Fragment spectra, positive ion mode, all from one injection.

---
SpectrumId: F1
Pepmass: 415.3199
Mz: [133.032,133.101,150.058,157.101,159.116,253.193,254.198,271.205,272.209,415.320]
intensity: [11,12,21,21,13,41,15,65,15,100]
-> Fragments with one fitting formula: 157.101 C12H13+, 133.101 C10H13+. RT 578 s.

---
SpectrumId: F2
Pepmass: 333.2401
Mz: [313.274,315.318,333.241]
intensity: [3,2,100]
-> Ion formula C19H34NaO3+; adduct and structure open. This ion alone may not settle the call. RT 550 s.

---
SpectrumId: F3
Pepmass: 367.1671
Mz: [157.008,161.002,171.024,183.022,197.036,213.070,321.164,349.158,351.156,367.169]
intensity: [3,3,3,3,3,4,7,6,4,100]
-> Unknown. RT 562 s.

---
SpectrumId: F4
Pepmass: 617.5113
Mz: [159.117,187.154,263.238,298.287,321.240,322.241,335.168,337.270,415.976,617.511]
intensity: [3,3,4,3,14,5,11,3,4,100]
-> Ion formula C37H70NaO5+; adduct and structure open. This scan alone may not settle the call. RT 583 s.

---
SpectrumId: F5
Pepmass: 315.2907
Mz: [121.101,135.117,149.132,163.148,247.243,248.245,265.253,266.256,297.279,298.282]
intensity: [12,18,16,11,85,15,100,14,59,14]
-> Tentatively methyl 11-hydroxyoctadecanoate, CCCCCCCC(O)CCCCCCCCCC(=O)OC or a related isomer (C19H38O3, [M+H]+). Likely class: Fatty Acyls. Estimated probability 0.53. RT 572 s.
Chance of each structure for C19H38O3 [M+H]+: methyl 10-hydroxyoctadecanoate, CCCCCCCCC(O)CCCCCCCCC(=O)OC (0.15) | methyl 11-hydroxyoctadecanoate, CCCCCCCC(O)CCCCCCCCCC(=O)OC (0.11) | Methyl 12-hydroxyoctadecanoate, CCCCCCC(O)CCCCCCCCCCC(=O)OC (0.09) | methyl 13-hydroxyoctadecanoate, CCCCCC(O)CCCCCCCCCCCC(=O)OC (0.09) | methyl (9R)-9-hydroxyoctadecanoate, CCCCCCCCCC(O)CCCCCCCC(=O)OC (0.09) | none of these (0.47)
Peak assignments: m/z 121.101 C9H13+ | m/z 135.117 C10H15+ | m/z 149.132 C11H17+ | m/z 163.148 C12H19+ | m/z 247.243 C18H31+ loss of CH8O3 | m/z 265.253 C18H33O+ loss of CH6O2 | m/z 297.279 C19H37O2+ loss of H2O

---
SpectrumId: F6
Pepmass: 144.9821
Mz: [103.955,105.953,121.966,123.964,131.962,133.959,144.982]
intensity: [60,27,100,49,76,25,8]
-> Likely inorganic or metal-containing ion. Estimated probability 0.80. RT 585 s.

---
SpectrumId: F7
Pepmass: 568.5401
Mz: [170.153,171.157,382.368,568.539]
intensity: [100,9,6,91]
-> Formula candidates: C34H70N3O3+ (57% of fragment height). RT 571 s.

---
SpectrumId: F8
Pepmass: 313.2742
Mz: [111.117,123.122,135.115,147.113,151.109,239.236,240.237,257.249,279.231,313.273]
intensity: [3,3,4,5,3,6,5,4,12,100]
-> Ion formula C19H37O3+; adduct and structure open. RT 554 s.

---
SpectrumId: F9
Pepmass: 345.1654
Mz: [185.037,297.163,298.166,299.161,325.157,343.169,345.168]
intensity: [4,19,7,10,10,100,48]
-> Losses from the precursor: CH2O2 to 299.161, CH4S to 297.163. RT 569 s.

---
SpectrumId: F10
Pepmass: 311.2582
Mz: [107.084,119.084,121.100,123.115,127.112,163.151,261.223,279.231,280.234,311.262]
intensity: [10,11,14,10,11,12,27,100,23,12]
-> A weak lead: FA 18:2;O methyl ester, C19H34O3, [M+H]+. Estimated probability 0.58. RT 558 s.
Peak assignments: m/z 127.112 C8H15O+ | m/z 261.223 C18H29O+ loss of CH6O2 | m/z 279.231 C18H31O2+ loss of CH4O

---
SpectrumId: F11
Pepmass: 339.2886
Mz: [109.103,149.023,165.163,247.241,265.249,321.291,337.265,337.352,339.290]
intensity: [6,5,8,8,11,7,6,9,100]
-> Ion formula C21H39O3+; adduct and structure open. This scan alone may not settle the call. RT 558 s.

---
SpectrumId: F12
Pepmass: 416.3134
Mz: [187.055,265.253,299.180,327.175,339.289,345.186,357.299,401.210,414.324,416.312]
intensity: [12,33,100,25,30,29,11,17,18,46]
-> Ion formula probably C26H42NO3+. This scan alone may not settle the call. Much of the strong signal is not assigned to this ion. RT 567 s.

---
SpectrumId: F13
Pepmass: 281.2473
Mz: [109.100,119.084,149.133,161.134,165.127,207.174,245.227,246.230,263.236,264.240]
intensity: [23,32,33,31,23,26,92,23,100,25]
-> C18H33O2+; most likely C18H32O2 as [M+H]+. No structure assigned. Estimated probability 0.78. RT 579 s.
Peak assignments: m/z 119.084 C9H11+ | m/z 149.133 C11H17+ | m/z 165.127 C11H17O+ | m/z 207.174 C14H23O+ loss of C4H10O | m/z 245.227 C18H29+ loss of 2 H2O | m/z 263.236 C18H31O+ loss of H2O

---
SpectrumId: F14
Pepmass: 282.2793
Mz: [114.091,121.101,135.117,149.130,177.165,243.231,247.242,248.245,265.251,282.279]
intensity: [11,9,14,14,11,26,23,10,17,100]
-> Ion formula C18H36NO+; adduct and structure open. Estimated probability 1.00. RT 560 s.
Peak assignments: m/z 114.091 C6H12NO+ | m/z 121.101 C9H13+ | m/z 135.117 C10H15+ | m/z 247.242 C18H31+ loss of H2O + NH3 | m/z 265.251 C18H33O+ loss of NH3 | m/z 282.279 C18H36NO+ (precursor)

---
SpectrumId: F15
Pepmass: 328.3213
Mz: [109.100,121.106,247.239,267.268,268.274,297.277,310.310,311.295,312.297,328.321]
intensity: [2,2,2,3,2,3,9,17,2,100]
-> C20H42NO2+; most likely C20H41NO2 as [M+H]+. No structure assigned. Estimated probability 0.83. RT 576 s.
Chance of each structure for C20H41NO2 [M+H]+: NAE 18:0, CCCCCCCCCCCCCCCCCC(=O)NCCO (0.30) | none of these (0.70)
Peak assignments: m/z 267.268 C18H35O+ loss of C2H7NO | m/z 297.277 C19H37O2+ loss of CH5N | m/z 310.310 C20H40NO+ loss of H2O | m/z 311.295 C20H39O2+ loss of NH3 | m/z 328.321 C20H42NO2+ (precursor)

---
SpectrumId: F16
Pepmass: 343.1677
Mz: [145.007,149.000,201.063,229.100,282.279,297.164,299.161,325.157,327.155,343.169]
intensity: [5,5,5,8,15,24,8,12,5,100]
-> Losses from the precursor: H2O to 325.157. RT 571 s.

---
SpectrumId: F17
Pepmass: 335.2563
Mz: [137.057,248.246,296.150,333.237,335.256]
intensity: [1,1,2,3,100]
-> Ion formula probably C19H36NaO3+. This ion alone may not settle the call. RT 585 s.

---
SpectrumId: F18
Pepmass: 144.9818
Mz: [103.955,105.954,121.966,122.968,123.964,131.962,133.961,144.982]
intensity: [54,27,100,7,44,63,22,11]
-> Likely inorganic or metal-containing ion. Estimated probability 0.80. RT 553 s.

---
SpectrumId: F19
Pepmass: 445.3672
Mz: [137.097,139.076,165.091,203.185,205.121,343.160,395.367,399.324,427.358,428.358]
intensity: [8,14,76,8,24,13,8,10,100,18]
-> C29H49O3+; most likely C29H48O3 as [M+H]+. No structure assigned. Likely class: Prenol lipids. Estimated probability 0.74. RT 583 s.
Peak assignments: m/z 137.097 C9H13O+ | m/z 139.076 C8H11O2+ | m/z 165.091 C10H13O2+ | m/z 399.324 C27H43O2+ loss of C2H6O | m/z 427.358 C29H47O2+ loss of H2O

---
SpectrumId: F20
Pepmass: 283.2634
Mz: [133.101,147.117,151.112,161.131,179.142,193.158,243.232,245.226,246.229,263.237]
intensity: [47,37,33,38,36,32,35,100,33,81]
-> Ion formula C18H35O2+; adduct and structure open. RT 568 s.

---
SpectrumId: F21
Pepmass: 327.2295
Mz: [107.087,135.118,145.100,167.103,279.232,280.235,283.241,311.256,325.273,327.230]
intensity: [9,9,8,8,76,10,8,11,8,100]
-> Ion formula probably C20H32NaO2+. This scan alone may not settle the call. Estimated probability 0.88. RT 562 s.
Chance of each structure for C20H32O2 [M+Na]+: Copalic acid, C=C1CCC2C(C)(C)CCCC2(C)C1CCC(C)=CC(=O)O (0.23) | none of these (0.77)
Peak assignments: m/z 279.232 C18H31O2+ loss of C2HNa | m/z 327.230 C20H32NaO2+ (precursor)

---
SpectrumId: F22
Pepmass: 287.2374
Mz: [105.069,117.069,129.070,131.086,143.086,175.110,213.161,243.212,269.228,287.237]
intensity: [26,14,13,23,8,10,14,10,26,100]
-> Ion formula C20H31O+; adduct and structure open. RT 562 s.

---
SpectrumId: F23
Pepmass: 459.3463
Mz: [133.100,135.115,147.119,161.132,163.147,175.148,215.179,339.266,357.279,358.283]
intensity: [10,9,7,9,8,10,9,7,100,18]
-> Ion formula probably C29H47O4+. Likely class: Steroids and steroid derivatives. Estimated probability 0.55. RT 547 s.
Peak assignments: m/z 133.100 C10H13+ | m/z 161.132 C12H17+ | m/z 175.148 C13H19+ | m/z 215.179 C16H23+ | m/z 339.266 C24H35O+ | m/z 357.279 C24H37O2+

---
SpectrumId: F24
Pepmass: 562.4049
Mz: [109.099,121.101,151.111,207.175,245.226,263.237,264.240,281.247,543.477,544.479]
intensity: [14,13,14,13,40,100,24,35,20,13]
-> Fragments with one fitting formula: 121.101 C9H13+. RT 568 s.

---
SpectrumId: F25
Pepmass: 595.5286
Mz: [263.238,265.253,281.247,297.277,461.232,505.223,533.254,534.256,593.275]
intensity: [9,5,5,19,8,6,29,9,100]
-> Ion formula probably C37H71O5+. Much of the strong signal is not assigned to this ion. RT 588 s.

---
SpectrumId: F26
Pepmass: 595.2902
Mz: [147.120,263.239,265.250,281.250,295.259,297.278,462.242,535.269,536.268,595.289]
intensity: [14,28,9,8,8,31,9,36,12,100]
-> Losses from the precursor: C2H4O2 to 535.269. RT 548 s.

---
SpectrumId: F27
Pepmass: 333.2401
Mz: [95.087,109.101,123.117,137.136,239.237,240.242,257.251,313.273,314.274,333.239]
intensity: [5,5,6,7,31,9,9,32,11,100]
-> Ion formula C19H34NaO3+; adduct and structure open. This ion alone may not settle the call. RT 552 s.

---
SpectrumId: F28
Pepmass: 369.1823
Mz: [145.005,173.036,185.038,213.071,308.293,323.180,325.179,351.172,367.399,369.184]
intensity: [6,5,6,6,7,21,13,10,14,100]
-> Ion formula probably C20H30ClO4+. RT 586 s.

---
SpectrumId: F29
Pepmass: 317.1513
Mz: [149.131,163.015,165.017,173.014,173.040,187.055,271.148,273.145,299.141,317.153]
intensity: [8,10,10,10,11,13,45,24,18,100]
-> Losses from the precursor: H2O to 299.141. RT 551 s.

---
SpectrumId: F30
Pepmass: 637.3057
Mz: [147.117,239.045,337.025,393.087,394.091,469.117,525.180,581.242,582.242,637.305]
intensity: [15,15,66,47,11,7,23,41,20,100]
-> Ion formula probably C33H51O8P2+. Estimated probability 0.58. RT 587 s.
Chance of each structure for C33H50O8P2 [M+H]+: CC(C)(C)c1ccc(OP2(=O)OCC3(CO2)COP(=O)(Oc2ccc(C(C)(C)C)cc2C(C)(C)C)OC3)c(C(C)(C)C)c1 (0.47) | none of these (0.53)
Peak assignments: m/z 147.117 C11H15+ | m/z 393.087 C15H23O8P2+ | m/z 469.117 C21H27O8P2+ | m/z 525.180 C25H35O8P2+ | m/z 581.242 C29H43O8P2+ loss of C4H8 | m/z 637.305 C33H51O8P2+ (precursor)

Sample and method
Organism: Homo sapiens
Instrument: maXis
Study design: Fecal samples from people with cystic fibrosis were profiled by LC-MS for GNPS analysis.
Run details: material: feces; clinical group: cystic fibrosis
Study: CF Fecal study
